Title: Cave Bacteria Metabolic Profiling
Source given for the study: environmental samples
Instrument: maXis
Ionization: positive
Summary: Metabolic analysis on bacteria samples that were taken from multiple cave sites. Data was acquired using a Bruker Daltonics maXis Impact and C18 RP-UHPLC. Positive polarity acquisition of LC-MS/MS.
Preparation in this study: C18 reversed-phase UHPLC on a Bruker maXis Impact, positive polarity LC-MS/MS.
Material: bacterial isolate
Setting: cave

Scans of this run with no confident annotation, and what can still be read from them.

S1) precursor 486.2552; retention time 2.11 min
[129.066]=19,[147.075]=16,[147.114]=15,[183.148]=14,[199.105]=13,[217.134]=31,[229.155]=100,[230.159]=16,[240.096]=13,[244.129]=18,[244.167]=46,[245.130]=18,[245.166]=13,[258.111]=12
C21H36N5O8+; most likely C21H35N5O8 as [M+H]+. No structure assigned. This scan alone may not settle the call.
Fragment ions: 245.166: C15H21N2O+; 245.130: C14H17N2O2+; 244.167: C11H22N3O3+; 244.129: C10H18N3O4+; 229.155: C11H21N2O3+; 217.134: C13H17N2O+; 199.105: C4H15N4O5+; 183.148: C10H19N2O+; 147.114: C6H15N2O2+; 129.066: C5H9N2O2+

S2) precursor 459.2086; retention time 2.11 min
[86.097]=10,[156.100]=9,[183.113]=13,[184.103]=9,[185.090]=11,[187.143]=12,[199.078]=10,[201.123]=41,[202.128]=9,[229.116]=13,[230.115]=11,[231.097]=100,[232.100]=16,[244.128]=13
C19H31N4O9+; most likely C19H30N4O9 as [M+H]+. No structure assigned. This scan alone may not settle the call.
Fragment ions: 244.128: C10H18N3O4+; 231.097: C9H15N2O5+; 230.115: C9H16N3O4+; 201.123: C9H17N2O3+; 187.143: C9H19N2O2+; 183.113: C9H15N2O2+; 86.097: C5H12N+
Candidates for C19H30N4O9 [M+H]+, with the chance of each: CC(C)C(NC(=O)C(CC(=O)O)NC(=O)C(N)CCC(=O)O)C(=O)N1CCCC1C(=O)O (in silico), p=9%; CC(C)C(NC(=O)C(CCC(=O)O)NC(=O)C(N)CC(=O)O)C(=O)N1CCCC1C(=O)O (in silico), p=4%; none of these, p=87%

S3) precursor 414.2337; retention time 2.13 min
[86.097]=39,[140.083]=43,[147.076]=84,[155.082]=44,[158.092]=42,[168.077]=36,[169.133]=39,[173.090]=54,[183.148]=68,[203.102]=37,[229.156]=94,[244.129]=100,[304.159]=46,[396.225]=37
C18H32N5O6+; most likely C18H31N5O6 as [M+H]+. No structure assigned.
Fragment ions: 396.225: C18H30N5O5+ (loss of H2O); 304.159: C11H22N5O5+ (loss of C7H10O); 244.129: C10H18N3O4+ (loss of C8H14N2O2); 229.156: C11H21N2O3+ (loss of C7H11N3O3); 203.102: C8H15N2O4+; 169.133: C9H17N2O+; 168.077: C7H10N3O2+; 158.092: C6H12N3O2+; 155.082: C7H11N2O2+; 147.076: C5H11N2O3+; 86.097: C5H12N+

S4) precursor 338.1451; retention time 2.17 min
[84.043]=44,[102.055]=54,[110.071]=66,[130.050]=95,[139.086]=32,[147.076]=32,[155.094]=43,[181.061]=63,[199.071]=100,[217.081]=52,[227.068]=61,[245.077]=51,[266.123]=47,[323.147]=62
Low-mass fragments fit 102.055 C4H8NO2+.

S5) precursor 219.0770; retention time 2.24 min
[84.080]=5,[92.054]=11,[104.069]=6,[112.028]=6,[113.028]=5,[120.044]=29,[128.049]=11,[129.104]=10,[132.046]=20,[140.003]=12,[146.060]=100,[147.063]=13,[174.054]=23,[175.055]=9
C11H11N2O3+; most likely C11H10N2O3 as [M+H]+. No structure assigned.
Fragment ions: 174.054: C10H8NO2+ (loss of CH3NO); 146.060: C9H8NO+ (loss of C2H3NO2); 132.046: C8H6NO+ (loss of C3H5NO2); 128.049: C9H6N+ (loss of C2H5NO3); 120.044: C7H6NO+ (loss of C4H5NO2)

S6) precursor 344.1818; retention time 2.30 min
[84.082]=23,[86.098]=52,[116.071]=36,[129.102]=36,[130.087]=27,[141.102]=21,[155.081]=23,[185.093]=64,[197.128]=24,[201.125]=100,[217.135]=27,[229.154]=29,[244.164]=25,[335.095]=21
Ion formula probably C15H26N3O6+.
Fragment ions: 244.164: C11H22N3O3+ (loss of C4H4O3); 229.154: C11H21N2O3+ (loss of C4H5NO3); 217.135: C13H17N2O+ (loss of C2H9NO5); 201.125: C9H17N2O3+ (loss of C6H9NO3); 197.128: C10H17N2O2+ (loss of C5H9NO4); 185.093: C8H13N2O3+ (loss of C7H13NO3); 155.081: C7H11N2O2+ (loss of C8H15NO4); 141.102: C7H13N2O+; 130.087: C6H12NO2+; 129.102: C6H13N2O+; 116.071: C5H10NO2+; 86.098: C5H12N+; 84.082: C5H10N+
Candidates for C15H25N3O6 [M+H]+, with the chance of each: Asp-Leu-Pro, CC(C)CC(NC(=O)C(N)CC(=O)O)C(=O)N1CCCC1C(=O)O, p=14%; Asp-Ile-Pro, CCC(C)C(NC(=O)C(N)CC(=O)O)C(=O)N1CCCC1C(=O)O, p=3%; none of these, p=83%

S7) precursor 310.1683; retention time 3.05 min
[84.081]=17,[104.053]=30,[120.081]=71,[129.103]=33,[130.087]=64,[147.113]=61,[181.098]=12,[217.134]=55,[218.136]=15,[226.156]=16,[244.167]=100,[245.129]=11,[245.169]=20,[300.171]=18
Low-mass fragments fit 84.081 C5H10N+. Commonly read as 84.081 (lysine or pipecolate immonium), though other structures fit.

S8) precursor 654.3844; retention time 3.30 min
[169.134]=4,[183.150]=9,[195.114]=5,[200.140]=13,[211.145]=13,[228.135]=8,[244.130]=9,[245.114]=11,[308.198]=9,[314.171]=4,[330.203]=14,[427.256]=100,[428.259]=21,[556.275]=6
Tentatively CCC(C)C(NC(=O)C(N)CC(N)=O)C(=O)N1CCCC1C(=O)N1CCCC1C(=O)NC(CC(C)C)C(=O)NC(C(=O)O)C(C)O or a related isomer (C30H51N7O9, [M+H]+). Likely class: Polypeptides.
Fragment ions: 556.275: C23H38N7O9+ (loss of C7H14); 228.135: C10H18N3O3+; 211.145: C11H19N2O2+; 200.140: C9H18N3O2+; 195.114: C10H15N2O2+; 183.150: C10H19N2O+; 169.134: C9H17N2O+
Candidates for C30H51N7O9 [M+H]+, with the chance of each: CCC(C)C(NC(=O)C(N)CC(N)=O)C(=O)N1CCCC1C(=O)N1CCCC1C(=O)NC(CC(C)C)C(=O)NC(C(=O)O)C(C)O, p=37%; CC(C)CC(NC(=O)C1CCCN1C(=O)C1CCCN1C(=O)C(CC(C)C)NC(=O)C(N)CC(N)=O)C(=O)NC(C(=O)O)C(C)O, p=6%; none of these, p=57%

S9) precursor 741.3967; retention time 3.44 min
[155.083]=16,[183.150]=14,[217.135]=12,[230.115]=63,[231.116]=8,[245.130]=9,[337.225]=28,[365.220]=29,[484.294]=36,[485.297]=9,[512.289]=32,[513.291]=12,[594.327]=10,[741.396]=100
Tentatively CCC(C)C(NC(=O)C1CCCN1C(=O)CNC(=O)C1CCCN1C(=O)C(N)Cc1ccccc1)C(=O)N1CCCC1C(=O)NC(CC(N)=O)C(=O)O or a related isomer (C36H52N8O9, [M+H]+).
Fragment ions: 741.396: C36H53N8O9+ (precursor); 217.135: C13H17N2O+; 183.150: C10H19N2O+; 155.083: C7H11N2O2+
Candidates for C36H52N8O9 [M+H]+, with the chance of each: CCC(C)C(NC(=O)C1CCCN1C(=O)CNC(=O)C1CCCN1C(=O)C(N)Cc1ccccc1)C(=O)N1CCCC1C(=O)NC(CC(N)=O)C(=O)O, p=54%; CC(C)CC(NC(=O)C1CCCN1C(=O)CNC(=O)C1CCCN1C(=O)C(N)Cc1ccccc1)C(=O)N1CCCC1C(=O)NC(CC(N)=O)C(=O)O (in silico), p=3%; none of these, p=43%

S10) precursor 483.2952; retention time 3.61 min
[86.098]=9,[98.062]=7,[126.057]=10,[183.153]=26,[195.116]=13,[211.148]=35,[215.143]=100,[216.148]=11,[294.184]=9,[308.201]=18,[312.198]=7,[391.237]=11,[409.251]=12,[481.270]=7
Low-mass fragments fit 86.098 C5H12N+.

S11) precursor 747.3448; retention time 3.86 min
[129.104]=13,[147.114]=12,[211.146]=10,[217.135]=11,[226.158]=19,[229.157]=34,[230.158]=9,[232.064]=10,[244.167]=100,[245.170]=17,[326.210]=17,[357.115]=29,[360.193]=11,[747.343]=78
Low-mass fragments fit 129.104 C6H13N2O+.

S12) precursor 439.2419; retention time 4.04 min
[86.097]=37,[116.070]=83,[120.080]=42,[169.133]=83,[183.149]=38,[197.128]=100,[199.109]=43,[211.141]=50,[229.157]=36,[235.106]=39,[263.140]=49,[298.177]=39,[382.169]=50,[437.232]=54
Low-mass fragments fit 116.070 C5H10NO2+, 86.097 C5H12N+. Commonly read as 86.097 (leucine or isoleucine immonium), though other structures fit.

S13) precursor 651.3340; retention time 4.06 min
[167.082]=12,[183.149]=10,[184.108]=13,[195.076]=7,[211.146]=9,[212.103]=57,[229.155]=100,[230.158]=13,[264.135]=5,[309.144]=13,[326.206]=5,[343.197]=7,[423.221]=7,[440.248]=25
Ion formula probably C30H47N6O10+. This scan alone may not settle the call.
Fragment ions: 264.135: C13H18N3O3+; 229.155: C11H21N2O3+; 212.103: C9H14N3O3+; 211.146: C11H19N2O2+; 195.076: C9H11N2O3+; 184.108: C8H14N3O2+; 183.149: C10H19N2O+; 167.082: C8H11N2O2+

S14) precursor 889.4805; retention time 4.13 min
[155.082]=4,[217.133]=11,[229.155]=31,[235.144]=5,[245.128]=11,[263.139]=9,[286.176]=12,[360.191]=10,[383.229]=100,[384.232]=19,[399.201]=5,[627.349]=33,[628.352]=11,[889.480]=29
Tentatively CCC(C)C(NC(=O)C1CCCN1C(=O)CNC(=O)C1CCCN1C(=O)C(Cc1ccccc1)NC(=O)C1CCCN1C(=O)C(Cc1ccc(O)cc1)NC(=O)C(N)C(C)C)C(=O)O or a related isomer (C46H64N8O10, [M+H]+). Likely class: Carboxylic acids and derivatives.
Fragment ions: 889.480: C46H65N8O10+ (precursor); 217.133: C13H17N2O+; 155.082: C7H11N2O2+
Candidates for C46H64N8O10 [M+H]+, with the chance of each: CCC(C)C(NC(=O)C1CCCN1C(=O)CNC(=O)C1CCCN1C(=O)C(Cc1ccccc1)NC(=O)C1CCCN1C(=O)C(Cc1ccc(O)cc1)NC(=O)C(N)C(C)C)C(=O)O, p=38%; none of these, p=62%

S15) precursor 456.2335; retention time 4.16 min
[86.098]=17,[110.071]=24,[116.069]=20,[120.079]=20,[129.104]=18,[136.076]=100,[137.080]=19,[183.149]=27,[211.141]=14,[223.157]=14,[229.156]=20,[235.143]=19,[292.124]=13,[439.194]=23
Low-mass fragments fit 116.069 C5H10NO2+, 86.098 C5H12N+. Commonly read as 86.098 (leucine or isoleucine immonium), though other structures fit.
